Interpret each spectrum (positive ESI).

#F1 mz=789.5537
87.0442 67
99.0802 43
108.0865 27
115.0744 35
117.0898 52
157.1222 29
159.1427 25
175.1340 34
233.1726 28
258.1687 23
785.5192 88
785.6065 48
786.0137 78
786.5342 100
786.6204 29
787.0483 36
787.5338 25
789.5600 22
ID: Fragments with one fitting formula: 87.0442 C4H7O2+. Retention 8.8 min.

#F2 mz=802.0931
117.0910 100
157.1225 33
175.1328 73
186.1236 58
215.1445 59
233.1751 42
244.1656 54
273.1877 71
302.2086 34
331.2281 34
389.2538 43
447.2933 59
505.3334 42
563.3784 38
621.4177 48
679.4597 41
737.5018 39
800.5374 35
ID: Fragments with one fitting formula: 157.1225 C9H17O2+. Retention 8.8 min.

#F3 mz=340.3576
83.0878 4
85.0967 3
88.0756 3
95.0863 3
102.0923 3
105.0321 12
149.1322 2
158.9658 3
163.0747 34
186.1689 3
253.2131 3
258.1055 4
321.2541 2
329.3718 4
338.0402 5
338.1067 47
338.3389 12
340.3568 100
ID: Fragments with one fitting formula: 95.0863 C7H11+, 88.0756 C4H10NO+. Retention 8.9 min.

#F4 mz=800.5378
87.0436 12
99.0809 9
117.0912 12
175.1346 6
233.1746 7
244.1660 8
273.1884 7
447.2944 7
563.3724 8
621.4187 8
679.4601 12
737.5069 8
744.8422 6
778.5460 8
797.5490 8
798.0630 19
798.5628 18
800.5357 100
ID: Fragments with one fitting formula: 117.0912 C6H13O2+, 99.0809 C6H11O+, 87.0436 C4H7O2+. Retention 8.9 min.

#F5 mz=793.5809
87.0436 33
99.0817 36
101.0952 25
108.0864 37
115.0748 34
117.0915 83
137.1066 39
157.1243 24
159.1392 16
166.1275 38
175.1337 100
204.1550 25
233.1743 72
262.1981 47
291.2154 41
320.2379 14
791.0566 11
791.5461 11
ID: Fragments with one fitting formula: 137.1066 C8H13N2+, 117.0915 C6H13O2+, 87.0436 C4H7O2+. Retention 8.8 min.

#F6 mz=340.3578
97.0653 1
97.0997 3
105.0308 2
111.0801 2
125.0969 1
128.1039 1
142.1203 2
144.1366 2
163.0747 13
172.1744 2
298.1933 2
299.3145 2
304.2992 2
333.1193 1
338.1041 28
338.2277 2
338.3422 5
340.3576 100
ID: Best ion formula, uncertain: C22H46NO+. Retention 8.9 min.

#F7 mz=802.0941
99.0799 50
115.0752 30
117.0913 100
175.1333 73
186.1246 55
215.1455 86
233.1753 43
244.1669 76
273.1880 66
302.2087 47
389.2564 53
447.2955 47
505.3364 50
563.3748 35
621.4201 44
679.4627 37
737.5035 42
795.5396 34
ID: Fragments with one fitting formula: 117.0913 C6H13O2+. Retention 8.8 min.

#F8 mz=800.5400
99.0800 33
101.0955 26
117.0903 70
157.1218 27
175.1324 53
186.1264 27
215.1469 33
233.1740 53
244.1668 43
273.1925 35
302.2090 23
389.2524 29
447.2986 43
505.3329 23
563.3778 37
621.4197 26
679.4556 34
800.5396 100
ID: Best ion formula, uncertain: C43H79NO10P+. This scan alone may not settle the call. Confidence 0.71. Retention 8.8 min.
Annotated peaks: 800.5396 = precursor; 679.4556 = C35H68O10P+; 505.3329 = C29H48NO4P+•; 447.2986 = C26H41NO5+•; 389.2524 = C20H37O7+; 233.1740 = C12H25O4+; 175.1324 = C9H19O3+; 157.1218 = C9H17O2+; 117.0903 = C6H13O2+; 101.0955 = C6H13O+; 99.0800 = C6H11O+

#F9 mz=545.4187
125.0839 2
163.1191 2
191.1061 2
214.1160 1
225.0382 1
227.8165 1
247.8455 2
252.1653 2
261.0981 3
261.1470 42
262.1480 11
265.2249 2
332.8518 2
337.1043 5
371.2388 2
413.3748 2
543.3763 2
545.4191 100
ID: Best ion formula, uncertain: C34H57O5+. This scan alone may not settle the call. Confidence 0.73. Retention 8.9 min.
Annotated peaks: 545.4191 = precursor; 261.1470 = C16H21O3+

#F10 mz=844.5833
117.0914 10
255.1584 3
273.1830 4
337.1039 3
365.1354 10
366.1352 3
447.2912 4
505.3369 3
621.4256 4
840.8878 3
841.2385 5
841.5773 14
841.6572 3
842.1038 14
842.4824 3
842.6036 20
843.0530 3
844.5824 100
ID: Fragments with one fitting formula: 117.0914 C6H13O2+. Retention 8.9 min.

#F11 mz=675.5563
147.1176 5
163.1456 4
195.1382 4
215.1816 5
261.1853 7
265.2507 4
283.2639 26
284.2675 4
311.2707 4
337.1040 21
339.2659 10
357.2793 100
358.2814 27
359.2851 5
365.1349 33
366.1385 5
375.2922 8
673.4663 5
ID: Best ion formula, uncertain: C42H75O6+. Confidence 0.68. Retention 8.9 min.
Candidates for C42H74O6 [M+H]+, with the chance of each: CCCCCCC(O)CCCCCCCCCCC(=O)OC1CCC2(C)C(CCC3C2CC(O)C2(C)C(C(C)CCC(=O)O)CCC32)C1 (in silico) 0.07; CCCCCCC(O)CCCCCCCCCCC(=O)OC1CCC2(C)C(C1)CC(O)C1C2CCC2(C)C(C(C)CCC(=O)O)CCC12 (in silico) 0.04; none of these 0.89
Annotated peaks: 357.2793 = C24H37O2+; 283.2639 = C18H35O2+; 261.1853 = C17H25O2+; 195.1382 = C12H19O2+; 147.1176 = C11H15+

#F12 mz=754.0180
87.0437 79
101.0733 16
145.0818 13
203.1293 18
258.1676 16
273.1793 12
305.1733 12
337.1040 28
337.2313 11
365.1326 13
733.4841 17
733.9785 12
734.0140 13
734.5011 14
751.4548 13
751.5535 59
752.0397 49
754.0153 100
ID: Losses from the precursor: HF to 734.0140. Fragments with one fitting formula: 87.0437 C4H7O2+. Retention 8.8 min.

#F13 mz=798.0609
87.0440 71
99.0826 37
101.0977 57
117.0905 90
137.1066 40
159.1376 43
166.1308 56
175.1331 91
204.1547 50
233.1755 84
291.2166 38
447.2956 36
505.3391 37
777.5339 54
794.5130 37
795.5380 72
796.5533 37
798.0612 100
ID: Fragments with one fitting formula: 137.1066 C8H13N2+, 87.0440 C4H7O2+. Retention 8.8 min.

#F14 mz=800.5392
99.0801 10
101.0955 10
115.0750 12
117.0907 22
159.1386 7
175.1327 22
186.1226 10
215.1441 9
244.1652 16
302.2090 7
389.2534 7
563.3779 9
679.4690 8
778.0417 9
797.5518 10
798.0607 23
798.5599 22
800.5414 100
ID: Best ion formula, uncertain: C43H79NO10P+. This scan alone may not settle the call. Confidence 0.68. Retention 8.8 min.
Annotated peaks: 800.5414 = precursor; 679.4690 = C39H68O7P+; 389.2534 = C20H37O7+; 215.1441 = C15H19O+; 175.1327 = C9H19O3+; 159.1386 = C9H19O2+; 117.0907 = C6H13O2+; 115.0750 = C6H11O2+; 101.0955 = C6H13O+; 99.0801 = C6H11O+

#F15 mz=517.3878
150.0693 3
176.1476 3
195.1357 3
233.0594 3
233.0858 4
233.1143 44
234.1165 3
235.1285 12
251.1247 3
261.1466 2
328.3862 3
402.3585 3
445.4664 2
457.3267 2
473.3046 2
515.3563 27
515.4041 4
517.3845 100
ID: Likely formula C30H54O5 ([M+Na]+, ion C30H54NaO5+). This scan alone may not settle the call. Confidence 0.77. Retention 8.8 min.
Annotated peaks: 517.3845 = precursor; 457.3267 = C27H46NaO4+ (loss of C3H8O); 261.1466 = C14H22NaO3+; 251.1247 = C12H20NaO4+; 233.1143 = C12H18NaO3+; 195.1357 = C10H20NaO2+

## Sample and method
Sample origin: Homo sapiens
Instrument: maXis
Study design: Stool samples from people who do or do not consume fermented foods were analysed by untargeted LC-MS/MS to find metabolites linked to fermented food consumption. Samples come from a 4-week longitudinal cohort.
Material: feces
Data set: Danone fermentation study
MassIVE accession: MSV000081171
